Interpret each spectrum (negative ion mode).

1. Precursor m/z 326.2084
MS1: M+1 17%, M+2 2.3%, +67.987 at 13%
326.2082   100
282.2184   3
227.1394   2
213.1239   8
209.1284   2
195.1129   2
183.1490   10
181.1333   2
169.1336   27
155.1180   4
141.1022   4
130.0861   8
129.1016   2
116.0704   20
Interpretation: C16H28N3O4-; most likely C16H29N3O4 as [M-H]-. No structure assigned. (p = 1.00). Retention 326 s. Collision energy 40.
Ranked candidates for C16H29N3O4 [M-H]-: 18% Ile-Pro-Val, CCC(C)C(N)C(=O)N1CCCC1C(=O)NC(C(=O)O)C(C)C; 4% Leu-Pro-Val, CC(C)CC(N)C(=O)N1CCCC1C(=O)NC(C(=O)O)C(C)C; 78% not listed
Peak formulas, by exact mass: 116.0704: C5H10NO2-; 129.1016: C6H13N2O-; 130.0861: C6H12NO2-; 141.1022: C7H13N2O-; 155.1180: C8H15N2O-; 169.1336: C9H17N2O-; 181.1333: C10H17N2O-; 183.1490: C10H19N2O-; 195.1129: C10H15N2O2-; 209.1284: C11H17N2O2-; 213.1239: C10H17N2O3-; 227.1394: C11H19N2O3- (C5H9NO lost); 282.2184: C15H28N3O2- (CO2 lost); 326.2082: C16H28N3O4- precursor

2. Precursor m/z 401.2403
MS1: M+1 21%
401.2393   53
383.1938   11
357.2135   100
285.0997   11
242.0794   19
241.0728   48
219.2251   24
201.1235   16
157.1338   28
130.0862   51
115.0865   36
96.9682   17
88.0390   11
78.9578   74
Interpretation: C18H33N4O6-; most likely C18H34N4O6 as [M-H]-. No structure assigned. (p = 0.88). Retention 326 s. Collision energy 40.
Peak formulas, by exact mass: 88.0390: C3H6NO2-; 115.0865: C5H11N2O-; 130.0862: C6H12NO2-; 157.1338: C8H17N2O-; 201.1235: C9H17N2O3-; 357.2135: C16H29N4O5- (C2H4O lost); 401.2393: C18H33N4O6- precursor

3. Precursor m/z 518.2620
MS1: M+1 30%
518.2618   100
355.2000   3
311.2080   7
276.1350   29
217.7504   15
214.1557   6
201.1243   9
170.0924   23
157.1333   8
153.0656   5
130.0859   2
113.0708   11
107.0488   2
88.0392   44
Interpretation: Formula: undetermined. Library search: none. Retention 325 s. Collision energy 40.

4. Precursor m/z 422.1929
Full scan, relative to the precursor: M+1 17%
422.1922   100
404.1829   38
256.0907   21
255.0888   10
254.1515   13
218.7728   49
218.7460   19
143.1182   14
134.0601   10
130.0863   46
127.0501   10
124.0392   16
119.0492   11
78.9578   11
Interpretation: C20H28N3O7-; most likely C20H29N3O7 as [M-H]-. No structure assigned. (p = 0.95). Retention 325 s. Collision energy 40.
Peak formulas, by exact mass: 119.0492: C8H7O-; 124.0392: C6H6NO2-; 127.0501: C5H7N2O2-; 130.0863: C6H12NO2-; 134.0601: C8H8NO-; 143.1182: C7H15N2O-; 256.0907: C10H14N3O5-; 404.1829: C20H26N3O6- (H2O lost); 422.1922: C20H28N3O7- precursor

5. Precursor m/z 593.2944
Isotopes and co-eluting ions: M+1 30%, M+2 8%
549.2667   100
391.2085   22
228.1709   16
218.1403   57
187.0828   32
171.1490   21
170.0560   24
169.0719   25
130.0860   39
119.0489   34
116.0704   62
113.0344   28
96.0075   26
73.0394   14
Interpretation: Formula: undetermined. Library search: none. Retention 325 s. Collision energy 40.

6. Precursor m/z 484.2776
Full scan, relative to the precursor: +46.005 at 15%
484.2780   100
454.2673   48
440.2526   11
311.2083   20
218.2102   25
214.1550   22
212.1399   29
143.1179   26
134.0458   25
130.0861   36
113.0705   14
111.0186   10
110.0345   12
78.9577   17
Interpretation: Ion formula probably C22H38N5O7-. Another ion of the same compound would help confirm this. (p = 0.78). Retention 326 s. Collision energy 40.
Peak formulas, by exact mass: 110.0345: C4H4N3O-; 111.0186: C4H3N2O2-; 113.0705: C5H9N2O-; 130.0861: C6H12NO2-; 143.1179: C7H15N2O-; 212.1399: C10H18N3O2-; 214.1550: C10H20N3O2-; 440.2526: C20H34N5O6- (C2H4O lost); 454.2673: C21H36N5O6- (CH2O lost); 484.2780: C22H38N5O7- precursor

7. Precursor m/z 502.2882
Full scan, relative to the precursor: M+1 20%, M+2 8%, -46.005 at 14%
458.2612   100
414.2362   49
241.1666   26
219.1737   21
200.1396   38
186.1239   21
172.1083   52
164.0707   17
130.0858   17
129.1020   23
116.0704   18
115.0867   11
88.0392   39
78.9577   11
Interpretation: Formula: undetermined. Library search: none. Retention 326 s. Collision energy 40.

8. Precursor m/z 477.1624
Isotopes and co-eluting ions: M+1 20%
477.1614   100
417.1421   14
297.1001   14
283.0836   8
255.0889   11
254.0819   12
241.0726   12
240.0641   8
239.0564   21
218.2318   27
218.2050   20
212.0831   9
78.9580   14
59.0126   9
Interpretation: Precursor loses C2H4O2 to 417.1421, C6H12O6 to 297.1001. Formula: undetermined. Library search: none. Retention 326 s. Collision energy 40.

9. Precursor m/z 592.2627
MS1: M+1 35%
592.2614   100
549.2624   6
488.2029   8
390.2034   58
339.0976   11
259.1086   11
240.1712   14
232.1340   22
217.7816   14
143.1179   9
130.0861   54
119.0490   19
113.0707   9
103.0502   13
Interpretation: C27H38N5O10-; most likely C27H39N5O10 as [M-H]-. No structure assigned. (p = 0.90). Retention 326 s. Collision energy 40.
Peak formulas, by exact mass: 103.0502: C3H7N2O2-; 113.0707: C5H9N2O-; 119.0490: C8H7O-; 130.0861: C6H12NO2-; 143.1179: C7H15N2O-; 232.1340: C14H18NO2-; 240.1712: C12H22N3O2-; 259.1086: C14H15N2O3-; 339.0976: C18H15N2O5-; 488.2029: C24H30N3O8-; 592.2614: C27H38N5O10- precursor

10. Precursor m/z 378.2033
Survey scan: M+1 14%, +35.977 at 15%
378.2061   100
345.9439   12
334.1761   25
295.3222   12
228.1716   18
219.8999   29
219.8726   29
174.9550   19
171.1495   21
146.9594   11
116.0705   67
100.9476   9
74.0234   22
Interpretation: Formula: undetermined. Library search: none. Retention 326 s. Collision energy 40.

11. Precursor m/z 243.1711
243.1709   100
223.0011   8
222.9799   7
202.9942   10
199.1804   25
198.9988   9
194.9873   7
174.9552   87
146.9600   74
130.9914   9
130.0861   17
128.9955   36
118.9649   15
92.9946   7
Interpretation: C12H23N2O3-; most likely C12H24N2O3 as [M-H]-. No structure assigned. Much of the strong signal is not assigned to this ion. The spectrum may be mixed. Retention 325 s. Collision energy 40.

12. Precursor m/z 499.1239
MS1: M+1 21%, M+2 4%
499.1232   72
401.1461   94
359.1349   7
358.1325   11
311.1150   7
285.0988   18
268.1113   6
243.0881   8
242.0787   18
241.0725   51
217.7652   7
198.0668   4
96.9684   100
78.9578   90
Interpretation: Ion formula probably C19H24N4O10P-. (p = 0.55). Retention 326 s. Collision energy 40.
Peak formulas, by exact mass: 78.9578: O3P-; 96.9684: H2O4P-; 268.1113: C13H19NO3P-; 358.1325: C18H21N3O3P-; 401.1461: C19H21N4O6- (H3PO4 lost); 499.1232: C19H24N4O10P- precursor

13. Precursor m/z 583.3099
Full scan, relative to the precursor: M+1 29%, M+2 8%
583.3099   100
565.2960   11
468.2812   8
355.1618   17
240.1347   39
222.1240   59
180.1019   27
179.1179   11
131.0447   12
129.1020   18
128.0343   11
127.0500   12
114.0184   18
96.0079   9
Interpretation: Precursor loses H2O to 565.2960. Candidate ion formulas, none certain: C31H43N4O7- 0.26. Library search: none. Retention 326 s. Collision energy 40.

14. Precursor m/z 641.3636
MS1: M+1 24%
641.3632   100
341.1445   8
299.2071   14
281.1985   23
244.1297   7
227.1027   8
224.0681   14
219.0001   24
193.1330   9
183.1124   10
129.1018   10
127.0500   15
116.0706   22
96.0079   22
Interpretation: Candidate ion formulas, none certain: C32H53N2O11- 0.09. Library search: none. Retention 326 s. Collision energy 40.

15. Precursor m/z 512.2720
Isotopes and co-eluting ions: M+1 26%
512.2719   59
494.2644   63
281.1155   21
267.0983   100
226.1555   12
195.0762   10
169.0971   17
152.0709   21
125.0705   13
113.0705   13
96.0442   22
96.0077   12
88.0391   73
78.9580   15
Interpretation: Ion formula probably C23H38N5O8-. (p = 0.56). Retention 325 s. Collision energy 40.
Peak formulas, by exact mass: 88.0391: C3H6NO2-; 96.0077: C4H2NO2-; 96.0442: C5H6NO-; 113.0705: C5H9N2O-; 125.0705: C6H9N2O-; 152.0709: C8H10NO2-; 169.0971: C8H13N2O2-; 195.0762: C9H11N2O3-; 226.1555: C11H20N3O2-; 267.0983: C12H15N2O5-; 512.2719: C23H38N5O8- precursor

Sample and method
Organism or sample type: Edwardsiella tarda
Mass spectrometer: Agilent 6470A
Preparation in this study: Cells grown in M9 with or without Arg for 5 h, quenched in cold methanol, extracted with methanol, dried, redissolved in 80% methanol; Vanquish UHPLC with C18 column, Orbitrap MS, Compound Discoverer.
Strain: ATCC 15947
Treatment: exogenous L-arginine
Time: 5 h
Material: Bacterial cells
Medium: M9 minimal medium
Study: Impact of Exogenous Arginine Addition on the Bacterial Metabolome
